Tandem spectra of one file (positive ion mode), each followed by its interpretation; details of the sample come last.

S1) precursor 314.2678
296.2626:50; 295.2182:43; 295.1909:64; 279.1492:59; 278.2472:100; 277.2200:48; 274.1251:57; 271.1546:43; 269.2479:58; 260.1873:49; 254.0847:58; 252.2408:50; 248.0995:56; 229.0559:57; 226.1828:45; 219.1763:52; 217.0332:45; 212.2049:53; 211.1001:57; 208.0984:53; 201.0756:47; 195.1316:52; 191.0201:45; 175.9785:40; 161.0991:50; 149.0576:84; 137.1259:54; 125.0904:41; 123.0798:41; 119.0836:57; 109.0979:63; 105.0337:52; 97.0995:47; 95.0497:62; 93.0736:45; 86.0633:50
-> The ion is C18H36NO3+. Some main peaks are unassigned, so the spectrum may be mixed. It comes off at 279 s.

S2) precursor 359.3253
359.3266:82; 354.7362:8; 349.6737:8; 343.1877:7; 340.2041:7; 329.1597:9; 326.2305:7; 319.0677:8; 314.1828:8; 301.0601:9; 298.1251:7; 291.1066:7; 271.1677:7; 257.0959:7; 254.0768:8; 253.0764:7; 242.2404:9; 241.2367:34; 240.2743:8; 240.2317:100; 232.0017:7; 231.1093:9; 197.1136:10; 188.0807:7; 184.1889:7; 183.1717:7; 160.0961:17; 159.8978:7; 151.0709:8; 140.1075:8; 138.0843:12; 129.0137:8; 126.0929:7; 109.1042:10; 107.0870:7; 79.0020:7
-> [M]+ of C20H43N2O3; a weak lead is CCCCCCCCCCCC(=O)NCCC[N+](C)(C)CC(O)CO or something close to it. This scan alone may not settle the call. (p = 0.55). It comes off at 278 s.
Structure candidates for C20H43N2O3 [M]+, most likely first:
CCCCCCCCCCCC(=O)NCCC[N+](C)(C)CC(O)CO, p=55%
something else, p=45%
Annotated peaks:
359.3266 = C20H43N2O3+ (precursor)
240.2317 = C15H30NO+
160.0961 = C7H14NO3+
140.1075 = C8H14NO+

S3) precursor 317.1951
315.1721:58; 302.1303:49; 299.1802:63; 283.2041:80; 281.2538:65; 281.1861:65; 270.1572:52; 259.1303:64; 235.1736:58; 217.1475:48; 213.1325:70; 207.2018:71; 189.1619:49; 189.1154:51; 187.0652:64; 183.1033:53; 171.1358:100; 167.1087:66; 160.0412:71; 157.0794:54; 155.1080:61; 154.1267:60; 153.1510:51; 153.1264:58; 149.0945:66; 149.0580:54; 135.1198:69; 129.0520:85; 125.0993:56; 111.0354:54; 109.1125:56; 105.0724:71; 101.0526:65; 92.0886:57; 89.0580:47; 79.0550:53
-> The ion is C16H29O6+. This scan alone may not settle the call. Some main peaks are unassigned, so the spectrum may be mixed. It comes off at 284 s.

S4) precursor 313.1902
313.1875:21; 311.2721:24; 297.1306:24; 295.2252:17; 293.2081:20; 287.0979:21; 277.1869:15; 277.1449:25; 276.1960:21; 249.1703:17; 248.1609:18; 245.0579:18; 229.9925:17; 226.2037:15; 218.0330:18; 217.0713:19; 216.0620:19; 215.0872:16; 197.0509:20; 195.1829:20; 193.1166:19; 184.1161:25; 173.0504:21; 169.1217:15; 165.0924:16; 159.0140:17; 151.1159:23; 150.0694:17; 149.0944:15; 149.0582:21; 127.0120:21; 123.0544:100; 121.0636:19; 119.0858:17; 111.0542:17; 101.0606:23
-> Tentative composition C19H25N2O2+. Some main peaks are unassigned, so the spectrum may be mixed. It comes off at 281 s.

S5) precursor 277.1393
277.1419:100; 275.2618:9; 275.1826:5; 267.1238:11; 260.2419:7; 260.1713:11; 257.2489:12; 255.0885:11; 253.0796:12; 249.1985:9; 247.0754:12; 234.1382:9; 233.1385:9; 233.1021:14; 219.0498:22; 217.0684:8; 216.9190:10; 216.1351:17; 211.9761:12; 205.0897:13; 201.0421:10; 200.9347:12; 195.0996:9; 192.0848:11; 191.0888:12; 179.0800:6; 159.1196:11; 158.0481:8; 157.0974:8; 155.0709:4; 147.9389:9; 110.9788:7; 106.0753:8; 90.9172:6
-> Tentative composition C14H22NaO4+. Another ion of the same compound would help confirm this. Some main peaks are unassigned, so the spectrum may be mixed. It comes off at 278 s.

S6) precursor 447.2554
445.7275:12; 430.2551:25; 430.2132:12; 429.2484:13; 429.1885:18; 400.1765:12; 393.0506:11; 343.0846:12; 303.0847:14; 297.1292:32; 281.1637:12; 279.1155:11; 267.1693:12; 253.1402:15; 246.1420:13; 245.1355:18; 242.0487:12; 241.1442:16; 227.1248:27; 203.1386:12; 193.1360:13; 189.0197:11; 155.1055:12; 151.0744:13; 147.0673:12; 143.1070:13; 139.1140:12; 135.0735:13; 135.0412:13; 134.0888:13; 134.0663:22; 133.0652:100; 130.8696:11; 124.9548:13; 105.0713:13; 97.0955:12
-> Tentative composition C20H40NaO9+. This spectrum alone may not be enough to confirm it. It comes off at 281 s.

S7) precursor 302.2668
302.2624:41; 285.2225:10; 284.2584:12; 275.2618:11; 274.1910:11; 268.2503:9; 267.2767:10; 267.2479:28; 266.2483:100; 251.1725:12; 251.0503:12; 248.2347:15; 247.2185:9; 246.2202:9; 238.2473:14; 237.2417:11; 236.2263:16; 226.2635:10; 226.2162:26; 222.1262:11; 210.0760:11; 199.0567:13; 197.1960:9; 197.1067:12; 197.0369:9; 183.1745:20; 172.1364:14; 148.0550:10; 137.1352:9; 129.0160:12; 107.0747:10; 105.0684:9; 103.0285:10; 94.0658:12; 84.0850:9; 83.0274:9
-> Tentative composition C17H36NO3+. It comes off at 281 s.

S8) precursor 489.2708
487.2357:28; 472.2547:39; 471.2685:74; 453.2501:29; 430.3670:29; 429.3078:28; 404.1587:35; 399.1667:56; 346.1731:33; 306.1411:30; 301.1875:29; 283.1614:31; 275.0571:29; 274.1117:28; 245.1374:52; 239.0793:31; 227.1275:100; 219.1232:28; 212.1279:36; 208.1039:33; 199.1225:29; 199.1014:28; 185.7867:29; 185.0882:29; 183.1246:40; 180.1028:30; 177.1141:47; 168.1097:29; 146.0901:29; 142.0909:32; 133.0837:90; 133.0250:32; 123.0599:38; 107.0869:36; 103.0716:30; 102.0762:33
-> Tentative composition C25H37N4O6+. This spectrum alone may not be enough to confirm it. (p = 0.61). It comes off at 272 s.
Annotated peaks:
453.2501 = C25H33N4O4+ (loss of 2 H2O)
399.1667 = C22H25NO6+•
346.1731 = C18H24N3O4+
283.1614 = C9H23N4O6+
239.0793 = C14H11N2O2+
212.1279 = C11H18NO3+
199.1225 = C13H15N2+
133.0250 = C3H5N2O4+

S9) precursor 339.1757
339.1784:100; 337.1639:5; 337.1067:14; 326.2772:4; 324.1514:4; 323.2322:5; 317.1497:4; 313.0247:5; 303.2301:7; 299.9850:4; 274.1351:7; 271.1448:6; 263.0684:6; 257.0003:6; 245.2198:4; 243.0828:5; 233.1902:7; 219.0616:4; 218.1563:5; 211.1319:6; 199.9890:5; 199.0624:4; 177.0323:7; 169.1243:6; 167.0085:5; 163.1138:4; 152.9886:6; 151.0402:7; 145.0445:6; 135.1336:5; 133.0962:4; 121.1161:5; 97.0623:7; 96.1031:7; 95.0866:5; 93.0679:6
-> The ion is C16H28NaO6+. Another ion of the same compound would help confirm this. It comes off at 283 s.

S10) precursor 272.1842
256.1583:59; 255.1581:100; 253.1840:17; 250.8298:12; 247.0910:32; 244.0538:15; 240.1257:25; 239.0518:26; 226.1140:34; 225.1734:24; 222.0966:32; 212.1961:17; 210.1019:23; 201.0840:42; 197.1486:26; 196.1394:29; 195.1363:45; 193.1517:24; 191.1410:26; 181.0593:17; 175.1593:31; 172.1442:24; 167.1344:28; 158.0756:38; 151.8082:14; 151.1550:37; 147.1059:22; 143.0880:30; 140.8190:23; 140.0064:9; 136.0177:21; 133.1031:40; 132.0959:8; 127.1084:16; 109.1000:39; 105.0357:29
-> Tentative composition C14H26NO4+. Some main peaks are unassigned, so the spectrum may be mixed. It comes off at 279 s.

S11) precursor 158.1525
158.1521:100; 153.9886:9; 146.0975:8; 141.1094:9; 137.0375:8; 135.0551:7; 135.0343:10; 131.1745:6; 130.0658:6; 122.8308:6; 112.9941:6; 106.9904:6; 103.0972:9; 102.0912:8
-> Tentative composition C9H20NO+. This scan alone may not settle the call. It comes off at 270 s.

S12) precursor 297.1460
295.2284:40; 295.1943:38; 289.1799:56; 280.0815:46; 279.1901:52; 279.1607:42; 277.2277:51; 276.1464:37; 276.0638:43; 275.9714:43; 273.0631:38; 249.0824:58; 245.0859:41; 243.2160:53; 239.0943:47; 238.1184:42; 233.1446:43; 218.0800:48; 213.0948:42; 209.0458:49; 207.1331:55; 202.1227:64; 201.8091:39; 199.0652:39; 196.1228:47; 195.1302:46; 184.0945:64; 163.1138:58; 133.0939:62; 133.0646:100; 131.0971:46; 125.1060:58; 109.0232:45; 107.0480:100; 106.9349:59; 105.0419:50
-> Tentative composition C19H21O3+. This scan alone may not settle the call. Some main peaks are unassigned, so the spectrum may be mixed. It comes off at 274 s.

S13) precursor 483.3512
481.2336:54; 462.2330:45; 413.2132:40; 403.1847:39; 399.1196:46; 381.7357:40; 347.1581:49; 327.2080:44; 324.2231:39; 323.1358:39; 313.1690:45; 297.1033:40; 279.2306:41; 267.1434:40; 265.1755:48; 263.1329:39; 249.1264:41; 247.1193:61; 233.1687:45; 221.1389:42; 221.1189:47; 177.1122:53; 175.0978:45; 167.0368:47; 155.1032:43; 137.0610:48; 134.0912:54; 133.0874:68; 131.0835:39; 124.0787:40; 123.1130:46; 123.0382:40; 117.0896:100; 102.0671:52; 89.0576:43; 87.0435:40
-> The ion is C24H51O9+. This scan alone may not settle the call. Some main peaks are unassigned, so the spectrum may be mixed. It comes off at 276 s.

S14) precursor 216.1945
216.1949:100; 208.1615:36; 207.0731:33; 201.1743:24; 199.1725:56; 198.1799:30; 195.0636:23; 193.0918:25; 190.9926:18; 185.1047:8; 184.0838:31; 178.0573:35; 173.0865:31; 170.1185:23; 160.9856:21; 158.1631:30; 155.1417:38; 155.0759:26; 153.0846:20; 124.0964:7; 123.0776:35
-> Tentative composition C12H26NO2+. Some main peaks are unassigned, so the spectrum may be mixed. It comes off at 283 s.

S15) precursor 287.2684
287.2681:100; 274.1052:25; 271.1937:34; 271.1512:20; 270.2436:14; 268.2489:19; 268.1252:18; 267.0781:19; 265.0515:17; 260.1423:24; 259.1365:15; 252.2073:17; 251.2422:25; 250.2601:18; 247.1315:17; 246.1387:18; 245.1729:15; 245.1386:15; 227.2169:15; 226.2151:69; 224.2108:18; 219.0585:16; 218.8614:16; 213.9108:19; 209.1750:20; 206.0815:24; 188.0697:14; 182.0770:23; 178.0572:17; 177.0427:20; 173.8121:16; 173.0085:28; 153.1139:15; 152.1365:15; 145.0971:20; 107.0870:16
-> Tentative composition C16H35N2O2+. Some main peaks are unassigned, so the spectrum may be mixed. It comes off at 280 s.

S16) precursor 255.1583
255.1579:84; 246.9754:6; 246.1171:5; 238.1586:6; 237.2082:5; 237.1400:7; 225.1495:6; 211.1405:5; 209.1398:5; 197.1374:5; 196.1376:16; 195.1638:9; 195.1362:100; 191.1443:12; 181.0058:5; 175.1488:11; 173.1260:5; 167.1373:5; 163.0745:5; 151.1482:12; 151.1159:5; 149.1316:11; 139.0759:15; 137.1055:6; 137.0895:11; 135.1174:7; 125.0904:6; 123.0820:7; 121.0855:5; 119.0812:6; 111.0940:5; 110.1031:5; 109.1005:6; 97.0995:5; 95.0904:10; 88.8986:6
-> Tentative composition C14H23O4+. (p = 0.63). It comes off at 278 s.
Annotated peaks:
255.1579 = C14H23O4+ (precursor)
195.1362 = C12H19O2+ (loss of C2H4O2)
175.1488 = C13H19+ (loss of CH4O4)
151.1482 = C11H19+
149.1316 = C11H17+
139.0759 = C8H11O2+
135.1174 = C10H15+
121.0855 = C5H13O3+
109.1005 = C8H13+

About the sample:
Organism or sample type: Homo sapiens
Acquired on: maXis
Extract: ethanol-water (1:1)
Clinical group: healthy
Material: skin swab, ring finger
Method: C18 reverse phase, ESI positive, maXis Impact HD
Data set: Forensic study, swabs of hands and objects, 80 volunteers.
